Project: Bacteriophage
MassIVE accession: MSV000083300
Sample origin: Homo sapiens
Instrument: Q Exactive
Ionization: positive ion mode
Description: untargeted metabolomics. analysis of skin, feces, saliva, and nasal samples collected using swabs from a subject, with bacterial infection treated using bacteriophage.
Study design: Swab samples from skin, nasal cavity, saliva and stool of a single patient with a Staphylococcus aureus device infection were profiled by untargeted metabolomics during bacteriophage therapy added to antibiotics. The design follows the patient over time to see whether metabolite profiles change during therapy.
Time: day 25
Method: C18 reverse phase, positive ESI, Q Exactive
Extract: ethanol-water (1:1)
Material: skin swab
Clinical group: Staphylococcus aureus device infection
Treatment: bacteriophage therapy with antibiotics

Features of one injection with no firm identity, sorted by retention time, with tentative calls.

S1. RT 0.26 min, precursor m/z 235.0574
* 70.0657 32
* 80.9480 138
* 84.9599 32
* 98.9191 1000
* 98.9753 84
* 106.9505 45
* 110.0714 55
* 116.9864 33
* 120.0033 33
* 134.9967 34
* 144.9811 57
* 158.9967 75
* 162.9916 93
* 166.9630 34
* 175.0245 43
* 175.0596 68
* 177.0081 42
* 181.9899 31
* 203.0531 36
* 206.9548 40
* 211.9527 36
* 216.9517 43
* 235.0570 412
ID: The ion is C6H13KN4NaO2+. This ion alone may not settle the call. Some main peaks are unassigned, so the spectrum may be mixed.

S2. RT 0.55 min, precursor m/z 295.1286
* 61.0402 78
* 69.0701 48 [C5H9+]
* 70.0653 31
* 71.0494 50 [C4H7O+]
* 79.0543 45 [C6H7+]
* 96.0809 159 [C6H10N+]
* 97.0649 1000 [C6H9O+]
* 99.0441 123 [C5H7O2+]
* 111.0806 36
* 114.0917 201 [C6H12NO+]
* 120.0810 333 [C8H10N+]
* 121.0398 115 [C6H5N2O+]
* 139.0503 785 [C6H7N2O2+]
* 139.0749 175 [C8H11O2+]
* 139.0861 47 [C7H11N2O+]
* 148.0600 44 [C5H10NO4+]
* 157.0970 107 [C7H13N2O2+]
* 177.0657 97 [C9H9N2O2+]
* 217.0979 95 [C12H13N2O2+]
* 234.1239 35
* 235.1135 133
* 277.1299 239
* 295.1308 934 [C14H19N2O5+ precursor]
ID: Ion C14H19N2O5+, likely [M+H]+ of C14H18N2O5; structure open.

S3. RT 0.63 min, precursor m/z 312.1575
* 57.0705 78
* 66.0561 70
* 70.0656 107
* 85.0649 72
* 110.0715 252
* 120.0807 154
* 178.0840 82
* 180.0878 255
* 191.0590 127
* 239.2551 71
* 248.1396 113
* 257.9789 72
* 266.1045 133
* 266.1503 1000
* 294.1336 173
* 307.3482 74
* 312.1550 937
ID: Small ions: 120.0807 C8H10N+, 110.0715 C5H8N3+, 85.0649 C5H9O+, 70.0656 C4H8N+.

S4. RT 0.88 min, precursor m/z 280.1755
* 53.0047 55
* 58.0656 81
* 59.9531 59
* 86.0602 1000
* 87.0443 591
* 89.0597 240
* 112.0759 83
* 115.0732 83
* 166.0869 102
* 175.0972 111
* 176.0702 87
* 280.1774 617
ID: Ranked ion formulas (unconfirmed): C12H26NO6+ (69% of fragment height). If C12H26NO6+: fragments: 175.0972 C8H15O4+, 166.0869 C9H12NO2+, 89.0597 C4H9O2+, 87.0443 C4H7O2+.

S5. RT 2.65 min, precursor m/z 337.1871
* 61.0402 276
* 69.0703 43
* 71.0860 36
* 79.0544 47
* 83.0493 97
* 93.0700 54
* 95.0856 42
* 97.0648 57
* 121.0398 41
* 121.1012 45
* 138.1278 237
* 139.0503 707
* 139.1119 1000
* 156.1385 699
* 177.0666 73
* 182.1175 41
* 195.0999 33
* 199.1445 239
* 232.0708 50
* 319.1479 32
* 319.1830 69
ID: Ranked ion formulas (unconfirmed): C16H25N4O4+ (93% of fragment height). If right, neutral C16H24N4O4, [M+H]+. If C16H25N4O4+: fragment formulas: 199.1445 C10H19N2O2+, 182.1175 C10H16NO2+, 177.0666 C9H9N2O2+, 156.1385 C9H18NO+, 139.1119 C9H15O+, 139.0503 C6H7N2O2+, 138.1278 C9H16N+, 121.1012 C9H13+, 121.0398 C6H5N2O+, 97.0648 C6H9O+, 95.0856 C7H11+, 93.0700 C7H9+, 83.0493 C5H7O+, 79.0544 C6H7+, 69.0703 C5H9+.

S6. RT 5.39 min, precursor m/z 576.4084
* 57.0704 504 [C4H9+]
* 66.0116 32
* 69.0699 30
* 71.0859 93 [C5H11+]
* 73.0288 48 [C3H5O2+]
* 73.0650 71 [C4H9O+]
* 87.0441 152 [C4H7O2+]
* 89.0598 1000 [C4H9O2+]
* 93.0699 48 [C7H9+]
* 105.0336 57 [C7H5O+]
* 107.0703 37
* 121.0646 252 [C8H9O+]
* 133.0860 631 [C6H13O3+]
* 147.0801 104 [C10H11O+]
* 163.0750 62 [C10H11O2+]
* 165.0912 208 [C10H13O2+]
* 177.1125 204 [C8H17O4+]
* 193.0490 43 [C10H9O4+]
* 201.9145 35
* 209.1161 66
* 233.1903 192 [C16H25O+]
* 277.2169 305 [C18H29O2+]
* 282.0917 38
* 289.0009 35
* 321.2416 60
* 361.3433 38
* 447.2588 53 [C22H39O9+]
* 463.0279 40
* 531.9119 40
* 543.6761 39
* 543.7614 45
* 559.3742 43
ID: [M+NH4]+ of C30H54O9; best candidate, uncertain: Anapoe-X-114, CC(C)(C)CC(C)(C)c1ccc(OCCOCCOCCOCCOCCOCCOCCOCCO)cc1.
Chance of each structure for C30H54O9 [M+NH4]+: Anapoe-X-114, CC(C)(C)CC(C)(C)c1ccc(OCCOCCOCCOCCOCCOCCOCCOCCO)cc1 0.51 | CCCCCCCCc1ccc(OCCOCCOCCOCCOCCOCCOCCOCCO)cc1 0.11 | other 0.38

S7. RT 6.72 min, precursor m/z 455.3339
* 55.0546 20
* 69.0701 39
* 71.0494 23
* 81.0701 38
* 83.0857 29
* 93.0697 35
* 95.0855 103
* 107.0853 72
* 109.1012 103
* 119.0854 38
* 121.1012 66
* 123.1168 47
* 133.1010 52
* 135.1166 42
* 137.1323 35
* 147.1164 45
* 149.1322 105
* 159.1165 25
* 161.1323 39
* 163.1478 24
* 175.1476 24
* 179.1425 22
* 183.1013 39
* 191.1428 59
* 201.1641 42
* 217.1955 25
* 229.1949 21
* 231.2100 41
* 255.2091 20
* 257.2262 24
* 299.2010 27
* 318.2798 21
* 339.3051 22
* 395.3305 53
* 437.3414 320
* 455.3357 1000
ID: Small ions: 163.1478 C12H19+, 161.1323 C12H17+, 159.1165 C12H15+, 149.1322 C11H17+, 137.1323 C10H17+, 135.1166 C10H15+, 133.1010 C10H13+, 123.1168 C9H15+, 121.1012 C9H13+, 119.0854 C9H11+, 109.1012 C8H13+, 107.0853 C8H11+, 95.0855 C7H11+, 93.0697 C7H9+, 83.0857 C6H11+, 81.0701 C6H9+, 71.0494 C4H7O+, 69.0701 C5H9+, 55.0546 C4H7+.
